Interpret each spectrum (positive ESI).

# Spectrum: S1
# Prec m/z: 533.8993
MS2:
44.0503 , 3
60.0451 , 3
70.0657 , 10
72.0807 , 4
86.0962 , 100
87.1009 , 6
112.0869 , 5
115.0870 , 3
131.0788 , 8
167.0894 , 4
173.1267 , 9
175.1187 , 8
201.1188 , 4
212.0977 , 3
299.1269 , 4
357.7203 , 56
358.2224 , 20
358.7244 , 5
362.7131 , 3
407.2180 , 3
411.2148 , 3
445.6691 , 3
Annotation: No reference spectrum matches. No formula scored well. Low-mass fragments fit 86.0962 C5H12N+, 70.0657 C4H8N+.

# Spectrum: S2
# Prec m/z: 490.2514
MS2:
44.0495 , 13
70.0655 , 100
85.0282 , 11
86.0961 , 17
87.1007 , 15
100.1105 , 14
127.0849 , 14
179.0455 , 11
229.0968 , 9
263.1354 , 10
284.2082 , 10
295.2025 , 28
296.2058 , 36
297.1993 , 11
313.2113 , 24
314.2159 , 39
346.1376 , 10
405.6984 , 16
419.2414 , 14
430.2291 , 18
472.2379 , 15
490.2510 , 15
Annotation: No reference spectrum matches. No formula scored well. Neutral losses: H2O to 472.2379, C2H4O2 to 430.2291. Low-mass fragments fit 86.0961 C5H12N+, 85.0282 C4H5O2+, 70.0655 C4H8N+, 44.0495 C2H6N+.

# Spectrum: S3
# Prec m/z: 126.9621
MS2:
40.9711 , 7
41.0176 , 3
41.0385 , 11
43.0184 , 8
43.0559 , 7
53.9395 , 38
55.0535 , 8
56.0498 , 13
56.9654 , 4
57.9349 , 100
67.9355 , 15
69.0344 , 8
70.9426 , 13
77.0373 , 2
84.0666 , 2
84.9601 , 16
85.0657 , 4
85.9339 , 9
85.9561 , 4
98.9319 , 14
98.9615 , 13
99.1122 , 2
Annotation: Reads as inorganic or metal-containing ion. Estimated probability 0.80.

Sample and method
Sample origin: Homo sapiens
MS platform: 6545 Q-TOF LC/MS
Study: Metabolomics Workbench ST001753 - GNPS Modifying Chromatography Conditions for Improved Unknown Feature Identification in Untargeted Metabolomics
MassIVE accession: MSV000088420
